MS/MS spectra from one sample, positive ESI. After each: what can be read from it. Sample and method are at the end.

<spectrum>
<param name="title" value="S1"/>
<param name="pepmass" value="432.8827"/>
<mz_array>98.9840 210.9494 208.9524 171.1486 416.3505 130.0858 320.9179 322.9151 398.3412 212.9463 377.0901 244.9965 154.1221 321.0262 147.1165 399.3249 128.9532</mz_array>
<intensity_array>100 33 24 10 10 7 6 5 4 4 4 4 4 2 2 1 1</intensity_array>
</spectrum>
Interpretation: Reads as inorganic or metal-containing ion. Elutes at 21.6 min.

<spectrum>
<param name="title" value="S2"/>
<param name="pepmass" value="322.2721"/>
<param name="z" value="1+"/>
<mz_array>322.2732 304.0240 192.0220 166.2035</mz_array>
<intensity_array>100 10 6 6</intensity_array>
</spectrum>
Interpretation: Ion formula C20H36NO2+; adduct and structure open. Elutes at 21.8 min.

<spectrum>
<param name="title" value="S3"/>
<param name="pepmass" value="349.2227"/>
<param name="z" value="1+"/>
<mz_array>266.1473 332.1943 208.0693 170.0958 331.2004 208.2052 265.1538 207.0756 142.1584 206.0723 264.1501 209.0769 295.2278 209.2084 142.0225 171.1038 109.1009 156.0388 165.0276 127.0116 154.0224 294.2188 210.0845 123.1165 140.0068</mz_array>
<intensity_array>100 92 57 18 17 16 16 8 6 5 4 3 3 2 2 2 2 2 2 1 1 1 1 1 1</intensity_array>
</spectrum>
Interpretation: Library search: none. No confident formula. Losses from the precursor: C2H8NO4P to 208.2052. Low-mass fragments fit 170.0958 C12H12N+, 142.1584 C9H20N+. Elutes at 21.9 min.

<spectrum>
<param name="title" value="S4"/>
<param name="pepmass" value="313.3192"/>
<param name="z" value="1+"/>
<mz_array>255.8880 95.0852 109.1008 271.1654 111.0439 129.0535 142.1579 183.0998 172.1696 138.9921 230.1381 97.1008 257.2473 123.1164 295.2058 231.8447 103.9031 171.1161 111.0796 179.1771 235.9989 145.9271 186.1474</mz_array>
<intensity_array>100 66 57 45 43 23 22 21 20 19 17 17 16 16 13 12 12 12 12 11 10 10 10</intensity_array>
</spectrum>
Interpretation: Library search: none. No confident formula. Low-mass fragments fit 142.1579 C9H20N+, 111.0439 C6H7O2+, 109.1008 C8H13+, 97.1008 C7H13+, 95.0852 C7H11+. Elutes at 22.0 min.

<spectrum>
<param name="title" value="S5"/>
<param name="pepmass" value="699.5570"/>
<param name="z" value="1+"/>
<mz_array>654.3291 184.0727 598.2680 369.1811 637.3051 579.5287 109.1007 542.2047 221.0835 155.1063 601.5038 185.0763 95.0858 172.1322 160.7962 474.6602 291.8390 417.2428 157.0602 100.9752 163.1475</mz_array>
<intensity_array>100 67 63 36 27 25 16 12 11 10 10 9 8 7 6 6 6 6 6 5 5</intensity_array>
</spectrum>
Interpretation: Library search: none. No confident formula. Low-mass fragments fit 163.1475 C12H19+, 157.0602 C6H9N2O3+, 155.1063 C9H15O2+, 109.1007 C8H13+, 95.0858 C7H11+. Elutes at 22.1 min.

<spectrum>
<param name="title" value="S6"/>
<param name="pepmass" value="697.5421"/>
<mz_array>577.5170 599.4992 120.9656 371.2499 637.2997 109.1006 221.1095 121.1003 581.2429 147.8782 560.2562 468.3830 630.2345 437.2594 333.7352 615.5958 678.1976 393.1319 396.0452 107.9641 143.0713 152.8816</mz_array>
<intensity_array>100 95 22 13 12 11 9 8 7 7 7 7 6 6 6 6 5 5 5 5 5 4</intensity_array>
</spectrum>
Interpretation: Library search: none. No confident formula. Low-mass fragments fit 121.1003 C9H13+, 109.1006 C8H13+. Elutes at 22.1 min.

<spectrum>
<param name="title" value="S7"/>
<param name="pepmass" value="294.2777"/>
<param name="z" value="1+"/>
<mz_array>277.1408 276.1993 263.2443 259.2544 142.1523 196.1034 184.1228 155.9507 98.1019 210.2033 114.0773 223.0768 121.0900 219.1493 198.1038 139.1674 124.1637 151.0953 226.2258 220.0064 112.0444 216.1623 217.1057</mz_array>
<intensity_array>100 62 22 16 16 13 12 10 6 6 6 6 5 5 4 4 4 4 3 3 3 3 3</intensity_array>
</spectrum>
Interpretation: Ion formula C19H36NO+; adduct and structure open. A better scan would help confirm this. Much of the strong signal is not assigned to this ion. Elutes at 22.1 min.

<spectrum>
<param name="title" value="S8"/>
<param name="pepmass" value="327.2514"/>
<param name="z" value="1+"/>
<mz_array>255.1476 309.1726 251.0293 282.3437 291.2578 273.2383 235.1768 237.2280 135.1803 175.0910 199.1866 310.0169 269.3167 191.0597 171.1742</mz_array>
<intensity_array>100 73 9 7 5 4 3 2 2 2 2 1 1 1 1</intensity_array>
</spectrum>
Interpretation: Ion formula C19H35O4+; adduct and structure open. A better scan would help confirm this. Much of the strong signal is not assigned to this ion. Elutes at 22.9 min.

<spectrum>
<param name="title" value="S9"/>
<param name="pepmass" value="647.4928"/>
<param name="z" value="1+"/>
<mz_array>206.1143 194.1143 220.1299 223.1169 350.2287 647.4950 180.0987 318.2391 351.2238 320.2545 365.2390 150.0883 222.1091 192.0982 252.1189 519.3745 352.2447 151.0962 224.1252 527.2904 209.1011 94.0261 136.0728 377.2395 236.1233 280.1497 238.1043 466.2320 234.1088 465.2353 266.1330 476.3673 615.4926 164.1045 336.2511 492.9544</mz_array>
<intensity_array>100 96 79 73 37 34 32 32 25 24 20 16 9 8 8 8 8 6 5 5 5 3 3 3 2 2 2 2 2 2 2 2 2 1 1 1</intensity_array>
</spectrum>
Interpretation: Tentative composition C36H68N2NaO6+. Elutes at 23.5 min.
Peaks: 647.4950 = C36H68N2NaO6+ precursor; 519.3745 = C28H52N2NaO5+; 365.2390 = C18H34N2NaO4+; 352.2447 = C18H35NNaO4+; 351.2238 = C17H32N2NaO4+; 350.2287 = C18H33NNaO4+; 320.2545 = C18H35NNaO2+; 318.2391 = C18H33NNaO2+; 252.1189 = C11H19NNaO4+; 224.1252 = C10H19NNaO3+; 223.1169 = C9H19O6+; 222.1091 = C10H17NNaO3+; 220.1299 = C11H19NNaO2+; 209.1011 = C8H17O6+; 206.1143 = C10H17NNaO2+; 194.1143 = C9H17NNaO2+; 192.0982 = C9H15NNaO2+; 180.0987 = C8H15NNaO2+; 151.0962 = C6H15O4+; 150.0883 = C7H13NNaO+

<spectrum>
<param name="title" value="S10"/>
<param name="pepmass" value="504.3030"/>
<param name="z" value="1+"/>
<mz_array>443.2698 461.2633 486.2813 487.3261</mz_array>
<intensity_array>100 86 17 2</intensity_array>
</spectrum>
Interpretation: Tentative composition C23H48NNaO7P+. A better scan would help confirm this. Much of the strong signal is not assigned to this ion. Elutes at 23.6 min.

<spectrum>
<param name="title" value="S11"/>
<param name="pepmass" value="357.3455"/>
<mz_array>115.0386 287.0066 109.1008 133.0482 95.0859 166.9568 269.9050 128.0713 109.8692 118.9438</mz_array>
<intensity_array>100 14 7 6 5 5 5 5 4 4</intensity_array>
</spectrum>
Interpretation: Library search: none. No confident formula. Low-mass fragments fit 115.0386 C5H7O3+, 109.1008 C8H13+, 95.0859 C7H11+. Elutes at 23.8 min.

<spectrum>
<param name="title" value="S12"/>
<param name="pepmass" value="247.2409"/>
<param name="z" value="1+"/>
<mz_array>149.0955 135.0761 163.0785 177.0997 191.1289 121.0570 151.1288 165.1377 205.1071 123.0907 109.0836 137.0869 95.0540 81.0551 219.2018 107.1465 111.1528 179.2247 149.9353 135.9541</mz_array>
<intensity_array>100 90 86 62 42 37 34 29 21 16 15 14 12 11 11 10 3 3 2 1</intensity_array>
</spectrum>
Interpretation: Ion formula C18H31+; adduct and structure open. A better scan would help confirm this. Much of the strong signal is not assigned to this ion. Elutes at 23.9 min.

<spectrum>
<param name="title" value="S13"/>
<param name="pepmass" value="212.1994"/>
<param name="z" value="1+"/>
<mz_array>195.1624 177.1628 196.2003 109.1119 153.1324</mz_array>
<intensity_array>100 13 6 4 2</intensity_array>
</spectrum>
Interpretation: Tentative composition C13H26NO+. A better scan would help confirm this. Elutes at 24.1 min.

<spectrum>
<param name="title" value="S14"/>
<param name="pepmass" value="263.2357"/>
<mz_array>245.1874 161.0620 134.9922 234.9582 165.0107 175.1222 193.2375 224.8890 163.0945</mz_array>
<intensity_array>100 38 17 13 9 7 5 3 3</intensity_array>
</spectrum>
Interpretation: Ion formula C18H31O+; adduct and structure open. A better scan would help confirm this. Much of the strong signal is not assigned to this ion. Elutes at 24.7 min.

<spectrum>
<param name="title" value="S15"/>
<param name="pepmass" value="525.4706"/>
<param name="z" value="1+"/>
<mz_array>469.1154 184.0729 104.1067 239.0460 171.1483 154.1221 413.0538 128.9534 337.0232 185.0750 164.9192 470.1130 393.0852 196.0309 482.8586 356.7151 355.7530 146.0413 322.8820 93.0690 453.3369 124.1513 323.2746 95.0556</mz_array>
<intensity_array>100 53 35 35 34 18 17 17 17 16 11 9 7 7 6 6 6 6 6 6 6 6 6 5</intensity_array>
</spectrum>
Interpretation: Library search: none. No confident formula. Low-mass fragments fit 154.1221 C9H16NO+, 104.1067 C5H14NO+, 93.0690 C7H9+. Elutes at 24.7 min.

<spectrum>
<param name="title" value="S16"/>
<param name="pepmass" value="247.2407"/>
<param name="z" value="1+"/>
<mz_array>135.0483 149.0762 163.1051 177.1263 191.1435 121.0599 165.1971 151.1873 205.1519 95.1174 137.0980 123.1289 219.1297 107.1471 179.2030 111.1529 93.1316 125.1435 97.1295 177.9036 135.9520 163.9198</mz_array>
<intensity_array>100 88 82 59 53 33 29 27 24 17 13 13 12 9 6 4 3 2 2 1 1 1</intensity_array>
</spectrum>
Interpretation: Ion formula C18H31+; adduct and structure open. A better scan would help confirm this. Much of the strong signal is not assigned to this ion. Elutes at 25.0 min.

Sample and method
Source: Mus musculus
MS platform: LTQ Orbitrap Velos
Preparation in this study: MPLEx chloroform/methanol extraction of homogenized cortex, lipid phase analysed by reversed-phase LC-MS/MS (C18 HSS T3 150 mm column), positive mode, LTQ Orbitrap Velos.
Run details: strain: C57BL/6J; material: brain cortex; time: 4 days; method: LC-MS/MS lipidomics, positive mode, C18 150 mm; extract: MPLEx chloroform/methanol, lipid phase; treatment: mock (PBS)
Project: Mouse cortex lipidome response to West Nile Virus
